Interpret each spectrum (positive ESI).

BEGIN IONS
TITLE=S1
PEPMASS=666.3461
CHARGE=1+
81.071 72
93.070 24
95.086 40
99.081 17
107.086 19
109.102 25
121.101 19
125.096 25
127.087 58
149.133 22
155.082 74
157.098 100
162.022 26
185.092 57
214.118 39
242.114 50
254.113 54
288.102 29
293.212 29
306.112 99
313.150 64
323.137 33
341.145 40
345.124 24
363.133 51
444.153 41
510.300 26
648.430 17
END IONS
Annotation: Low-mass fragments fit 157.098 C7H13N2O2+, 149.133 C11H17+, 127.087 C6H11N2O+, 125.096 C8H13O+, 121.101 C9H13+, 109.102 C8H13+, 107.086 C8H11+, 99.081 C6H11O+, 95.086 C7H11+, 93.070 C7H9+, 81.071 C6H9+. RT = 8.3 min

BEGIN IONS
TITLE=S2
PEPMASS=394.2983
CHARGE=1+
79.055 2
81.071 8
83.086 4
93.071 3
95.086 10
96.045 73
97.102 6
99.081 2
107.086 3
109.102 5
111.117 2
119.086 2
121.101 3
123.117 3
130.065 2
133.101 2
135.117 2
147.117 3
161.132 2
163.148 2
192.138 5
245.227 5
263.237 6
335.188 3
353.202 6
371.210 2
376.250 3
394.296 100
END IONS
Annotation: Tentative composition C23H40NO4+. RT = 8.5 min.
Peaks:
81.071 C6H9+
83.086 C6H11+
93.071 C7H9+
95.086 C7H11+
96.045 C5H6NO+
97.102 C7H13+
107.086 C8H11+
109.102 C8H13+
121.101 C9H13+
192.138 C12H18NO+
245.227 C18H29+ (loss of C5H11NO4)
263.237 C18H31O+ (loss of C5H9NO3)
394.296 C23H40NO4+ (precursor)

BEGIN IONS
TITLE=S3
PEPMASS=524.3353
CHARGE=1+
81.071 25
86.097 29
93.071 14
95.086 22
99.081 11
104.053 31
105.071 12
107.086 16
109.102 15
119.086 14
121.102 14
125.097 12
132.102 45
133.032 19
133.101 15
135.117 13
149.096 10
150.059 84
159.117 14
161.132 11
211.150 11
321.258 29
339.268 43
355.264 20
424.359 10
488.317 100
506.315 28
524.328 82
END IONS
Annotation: Low-mass fragments fit 161.132 C12H17+, 159.117 C12H15+, 149.096 C10H13O+, 135.117 C10H15+, 133.101 C10H13+, 132.102 C6H14NO2+, 125.097 C8H13O+, 121.102 C9H13+, 119.086 C9H11+, 109.102 C8H13+, 107.086 C8H11+, 105.071 C8H9+, 99.081 C6H11O+, 95.086 C7H11+, 93.071 C7H9+, 86.097 C5H12N+, 81.071 C6H9+. Often a marker: 86.097 (leucine or isoleucine immonium); isomers are possible. RT = 8.6 min

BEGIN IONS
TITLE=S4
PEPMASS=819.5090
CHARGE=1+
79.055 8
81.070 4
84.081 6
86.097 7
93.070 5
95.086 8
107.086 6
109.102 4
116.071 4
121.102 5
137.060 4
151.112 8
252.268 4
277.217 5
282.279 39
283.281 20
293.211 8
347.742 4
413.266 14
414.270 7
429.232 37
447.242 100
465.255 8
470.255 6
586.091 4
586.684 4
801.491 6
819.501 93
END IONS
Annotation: Low-mass fragments fit 151.112 C10H15O+, 121.102 C9H13+, 107.086 C8H11+, 95.086 C7H11+, 86.097 C5H12N+, 84.081 C5H10N+, 79.055 C6H7+. RT = 8.7 min

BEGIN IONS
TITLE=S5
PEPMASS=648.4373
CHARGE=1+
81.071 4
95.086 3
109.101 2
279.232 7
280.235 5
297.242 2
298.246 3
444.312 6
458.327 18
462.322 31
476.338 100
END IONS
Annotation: Candidate ion formulas, none certain: C39H58N3O5+ (score 0.43, explains 92%). RT = 8.8 min

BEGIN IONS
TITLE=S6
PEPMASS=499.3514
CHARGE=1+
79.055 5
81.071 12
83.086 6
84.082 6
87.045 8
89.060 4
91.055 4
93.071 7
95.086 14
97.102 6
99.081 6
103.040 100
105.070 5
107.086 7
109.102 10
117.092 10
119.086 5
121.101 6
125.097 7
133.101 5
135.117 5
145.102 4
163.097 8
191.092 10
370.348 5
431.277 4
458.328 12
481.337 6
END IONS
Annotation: Low-mass fragments fit 133.101 C10H13+, 125.097 C8H13O+, 121.101 C9H13+, 117.092 C6H13O2+, 109.102 C8H13+, 107.086 C8H11+, 105.070 C8H9+, 103.040 C4H7O3+, 99.081 C6H11O+, 97.102 C7H13+, 95.086 C7H11+, 93.071 C7H9+, 87.045 C4H7O2+, 84.082 C5H10N+, 83.086 C6H11+, 81.071 C6H9+. Candidate ion formulas, none certain: C30H47N2O4+ (score 0.42, explains 91%); C23H52N2O7P+ (score 0.32, explains 91%); C28H48N2NaO4+ (score 0.17, explains 96%). RT = 9.0 min

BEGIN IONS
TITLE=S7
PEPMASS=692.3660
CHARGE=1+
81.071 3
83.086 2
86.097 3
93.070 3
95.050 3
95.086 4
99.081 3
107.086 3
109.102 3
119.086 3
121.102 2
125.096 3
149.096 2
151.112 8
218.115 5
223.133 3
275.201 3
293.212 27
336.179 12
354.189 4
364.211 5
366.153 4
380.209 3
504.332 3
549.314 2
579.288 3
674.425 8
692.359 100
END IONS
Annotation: Low-mass fragments fit 151.112 C10H15O+, 149.096 C10H13O+, 125.096 C8H13O+, 121.102 C9H13+, 119.086 C9H11+, 109.102 C8H13+, 107.086 C8H11+, 99.081 C6H11O+, 95.086 C7H11+, 95.050 C6H7O+, 93.070 C7H9+, 86.097 C5H12N+, 83.086 C6H11+, 81.071 C6H9+. RT = 9.0 min

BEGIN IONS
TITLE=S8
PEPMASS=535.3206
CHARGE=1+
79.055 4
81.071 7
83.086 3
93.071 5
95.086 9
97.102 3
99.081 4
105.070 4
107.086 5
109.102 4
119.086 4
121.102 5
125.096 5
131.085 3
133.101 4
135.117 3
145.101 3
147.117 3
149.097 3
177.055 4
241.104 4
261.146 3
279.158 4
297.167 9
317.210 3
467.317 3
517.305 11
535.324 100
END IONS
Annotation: Low-mass fragments fit 149.097 C10H13O+, 147.117 C11H15+, 145.101 C11H13+, 135.117 C10H15+, 133.101 C10H13+, 131.085 C10H11+, 125.096 C8H13O+, 121.102 C9H13+, 119.086 C9H11+, 109.102 C8H13+, 107.086 C8H11+, 105.070 C8H9+, 99.081 C6H11O+, 97.102 C7H13+, 95.086 C7H11+, 93.071 C7H9+, 83.086 C6H11+, 81.071 C6H9+, 79.055 C6H7+. RT = 9.1 min

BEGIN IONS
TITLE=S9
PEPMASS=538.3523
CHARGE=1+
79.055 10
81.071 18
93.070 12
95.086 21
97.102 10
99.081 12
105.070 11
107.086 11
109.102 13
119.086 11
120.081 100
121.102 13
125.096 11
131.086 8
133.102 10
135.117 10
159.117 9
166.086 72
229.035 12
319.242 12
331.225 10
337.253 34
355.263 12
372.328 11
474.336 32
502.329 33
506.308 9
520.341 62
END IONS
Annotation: Losses from the precursor: CH2O2 + H2O to 474.336. Low-mass fragments fit 159.117 C12H15+, 135.117 C10H15+, 133.102 C10H13+, 131.086 C10H11+, 125.096 C8H13O+, 121.102 C9H13+, 120.081 C8H10N+, 119.086 C9H11+, 109.102 C8H13+, 107.086 C8H11+, 105.070 C8H9+, 99.081 C6H11O+, 97.102 C7H13+, 95.086 C7H11+, 93.070 C7H9+, 81.071 C6H9+, 79.055 C6H7+. Often a marker: 120.081 (phenylalanine immonium); isomers are possible. Candidate ion formulas, none certain: C31H49NNaO5+ (score 0.09, explains 100%). RT = 9.1 min

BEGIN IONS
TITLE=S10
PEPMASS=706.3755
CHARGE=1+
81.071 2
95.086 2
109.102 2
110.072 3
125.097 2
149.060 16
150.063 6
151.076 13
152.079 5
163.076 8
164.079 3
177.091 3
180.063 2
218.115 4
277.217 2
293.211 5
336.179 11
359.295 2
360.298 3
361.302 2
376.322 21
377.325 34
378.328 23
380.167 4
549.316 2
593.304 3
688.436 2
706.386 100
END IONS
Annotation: Low-mass fragments fit 95.086 C7H11+, 81.071 C6H9+. Candidate ion formulas, none certain: C32H56N3O14+ (score 0.21, explains 97%). RT = 9.2 min

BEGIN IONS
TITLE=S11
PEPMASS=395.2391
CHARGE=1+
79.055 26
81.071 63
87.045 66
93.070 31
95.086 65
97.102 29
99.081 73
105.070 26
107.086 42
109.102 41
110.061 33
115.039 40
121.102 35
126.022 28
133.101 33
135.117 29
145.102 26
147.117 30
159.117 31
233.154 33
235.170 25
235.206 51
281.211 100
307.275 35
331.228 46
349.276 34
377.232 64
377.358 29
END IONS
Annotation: Low-mass fragments fit 159.117 C12H15+, 147.117 C11H15+, 145.102 C11H13+, 135.117 C10H15+, 133.101 C10H13+, 121.102 C9H13+, 115.039 C5H7O3+, 110.061 C6H8NO+, 109.102 C8H13+, 107.086 C8H11+, 105.070 C8H9+, 99.081 C6H11O+, 97.102 C7H13+, 95.086 C7H11+, 93.070 C7H9+, 87.045 C4H7O2+, 81.071 C6H9+, 79.055 C6H7+. Candidate ion formulas, none certain: C17H35N2O8+ (score 0.45, explains 73%). RT = 9.2 min

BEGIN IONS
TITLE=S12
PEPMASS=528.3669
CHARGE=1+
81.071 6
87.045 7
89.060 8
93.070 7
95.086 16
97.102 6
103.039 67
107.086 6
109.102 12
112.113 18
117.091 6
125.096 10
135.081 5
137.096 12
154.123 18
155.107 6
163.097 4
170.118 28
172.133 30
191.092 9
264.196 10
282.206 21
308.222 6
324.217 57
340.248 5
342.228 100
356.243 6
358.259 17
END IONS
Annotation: Low-mass fragments fit 155.107 C9H15O2+, 135.081 C9H11O+, 125.096 C8H13O+, 117.091 C6H13O2+, 112.113 C7H14N+, 109.102 C8H13+, 107.086 C8H11+, 103.039 C4H7O3+, 97.102 C7H13+, 95.086 C7H11+, 93.070 C7H9+, 89.060 C4H9O2+, 87.045 C4H7O2+, 81.071 C6H9+. Candidate ion formulas, none certain: C32H50NO5+ (score 0.31, explains 100%). RT = 9.2 min

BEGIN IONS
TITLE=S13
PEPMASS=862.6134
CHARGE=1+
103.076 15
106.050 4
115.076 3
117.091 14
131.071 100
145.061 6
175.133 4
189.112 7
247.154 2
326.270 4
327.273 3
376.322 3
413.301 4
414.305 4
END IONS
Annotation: Tentative composition C42H88NO16+. RT = 9.3 min.
Candidates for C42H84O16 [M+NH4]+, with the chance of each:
CC(O)COC(C)COC(C)COC(C)COC(C)COC(C)COC(C)COC(C)COC(C)COC(C)COC(C)COC(C)COC(C)COC(C)C(=O)O (in silico) (0.08)
CC(O)COC(C)COC(C)COC(C)COC(C)COC(C)COC(C)COC(C)COC(C)COC(C)COC(C)COC(C)COC(C)COCCC(=O)O (0.05)
something else (0.87)
Peaks:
103.076 C5H11O2+
117.091 C6H13O2+
131.071 C6H11O3+
175.133 C9H19O3+
189.112 C9H17O4+

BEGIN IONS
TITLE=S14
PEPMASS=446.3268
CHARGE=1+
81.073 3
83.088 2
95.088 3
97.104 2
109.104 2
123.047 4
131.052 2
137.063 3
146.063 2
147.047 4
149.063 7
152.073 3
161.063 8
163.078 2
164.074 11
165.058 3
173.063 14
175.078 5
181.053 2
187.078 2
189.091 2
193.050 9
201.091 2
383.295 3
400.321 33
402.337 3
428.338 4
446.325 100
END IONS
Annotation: Ion formula C27H44NO4+; adduct and structure open. This scan alone may not settle the call. RT = 9.3 min

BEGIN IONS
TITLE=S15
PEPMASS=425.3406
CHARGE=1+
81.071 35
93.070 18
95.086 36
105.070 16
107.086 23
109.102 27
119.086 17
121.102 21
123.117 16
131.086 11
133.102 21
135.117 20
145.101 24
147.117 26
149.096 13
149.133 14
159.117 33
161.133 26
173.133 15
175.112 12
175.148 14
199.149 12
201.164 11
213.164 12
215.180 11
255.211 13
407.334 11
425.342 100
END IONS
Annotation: Low-mass fragments fit 173.133 C13H17+, 161.133 C12H17+, 159.117 C12H15+, 149.133 C11H17+, 147.117 C11H15+, 145.101 C11H13+, 135.117 C10H15+, 133.102 C10H13+, 131.086 C10H11+, 123.117 C9H15+, 121.102 C9H13+, 119.086 C9H11+, 109.102 C8H13+, 107.086 C8H11+, 105.070 C8H9+, 95.086 C7H11+, 93.070 C7H9+, 81.071 C6H9+. RT = 9.4 min

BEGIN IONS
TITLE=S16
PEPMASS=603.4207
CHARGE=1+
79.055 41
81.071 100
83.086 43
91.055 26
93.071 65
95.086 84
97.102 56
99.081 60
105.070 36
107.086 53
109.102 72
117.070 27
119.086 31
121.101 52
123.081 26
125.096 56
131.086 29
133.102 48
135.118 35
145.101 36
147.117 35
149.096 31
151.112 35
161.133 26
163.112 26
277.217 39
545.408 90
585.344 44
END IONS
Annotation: Low-mass fragments fit 163.112 C11H15O+, 161.133 C12H17+, 151.112 C10H15O+, 149.096 C10H13O+, 147.117 C11H15+, 145.101 C11H13+, 135.118 C10H15+, 133.102 C10H13+, 131.086 C10H11+, 125.096 C8H13O+, 123.081 C8H11O+, 121.101 C9H13+, 119.086 C9H11+, 117.070 C9H9+, 109.102 C8H13+, 107.086 C8H11+, 105.070 C8H9+, 99.081 C6H11O+, 97.102 C7H13+, 95.086 C7H11+, 93.071 C7H9+, 91.055 C7H7+, 83.086 C6H11+, 81.071 C6H9+, 79.055 C6H7+. Often a marker: 91.055 (benzyl or tropylium); isomers are possible. RT = 9.4 min

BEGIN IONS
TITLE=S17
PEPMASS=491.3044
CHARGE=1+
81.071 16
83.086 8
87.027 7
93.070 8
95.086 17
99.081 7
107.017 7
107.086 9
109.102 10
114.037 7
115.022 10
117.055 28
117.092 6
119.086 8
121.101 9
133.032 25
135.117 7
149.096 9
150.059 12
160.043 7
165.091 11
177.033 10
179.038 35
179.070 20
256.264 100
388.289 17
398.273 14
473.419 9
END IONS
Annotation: Low-mass fragments fit 135.117 C10H15+, 121.101 C9H13+, 119.086 C9H11+, 117.092 C6H13O2+, 117.055 C5H9O3+, 109.102 C8H13+, 107.086 C8H11+, 99.081 C6H11O+, 95.086 C7H11+, 93.070 C7H9+, 83.086 C6H11+, 81.071 C6H9+. RT = 9.5 min

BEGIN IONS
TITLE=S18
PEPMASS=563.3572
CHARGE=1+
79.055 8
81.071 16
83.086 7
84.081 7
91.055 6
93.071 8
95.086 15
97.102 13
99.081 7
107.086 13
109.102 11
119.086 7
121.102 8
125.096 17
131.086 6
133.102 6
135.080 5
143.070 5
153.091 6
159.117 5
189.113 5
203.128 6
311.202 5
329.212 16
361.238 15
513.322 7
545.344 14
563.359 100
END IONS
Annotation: Low-mass fragments fit 159.117 C12H15+, 143.070 C7H11O3+, 133.102 C10H13+, 131.086 C10H11+, 125.096 C8H13O+, 121.102 C9H13+, 119.086 C9H11+, 109.102 C8H13+, 107.086 C8H11+, 99.081 C6H11O+, 97.102 C7H13+, 95.086 C7H11+, 93.071 C7H9+, 91.055 C7H7+, 84.081 C5H10N+, 83.086 C6H11+, 81.071 C6H9+, 79.055 C6H7+. Often a marker: 91.055 (benzyl or tropylium), 84.081 (lysine or pipecolate immonium); isomers are possible. RT = 9.6 min

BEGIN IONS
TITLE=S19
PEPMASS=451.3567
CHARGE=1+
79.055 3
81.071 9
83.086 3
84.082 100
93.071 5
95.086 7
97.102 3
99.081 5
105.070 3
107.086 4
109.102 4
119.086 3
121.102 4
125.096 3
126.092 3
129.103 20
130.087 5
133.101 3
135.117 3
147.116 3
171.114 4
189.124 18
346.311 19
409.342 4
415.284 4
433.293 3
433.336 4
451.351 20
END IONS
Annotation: Low-mass fragments fit 129.103 C6H13N2O+, 99.081 C6H11O+, 95.086 C7H11+, 84.082 C5H10N+, 81.071 C6H9+. Often a marker: 84.082 (lysine or pipecolate immonium); isomers are possible. RT = 9.6 min

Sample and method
Organism: Mus musculus
Mass spectrometer: Q Exactive
Study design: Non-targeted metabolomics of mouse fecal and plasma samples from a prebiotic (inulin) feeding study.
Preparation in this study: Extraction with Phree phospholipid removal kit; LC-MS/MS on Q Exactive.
Extract: Phree phospholipid removal kit
Material: feces
Treatment: inulin prebiotic
Title: Plasma and Fecal Samples
Tags: metabolomics, plasma
MassIVE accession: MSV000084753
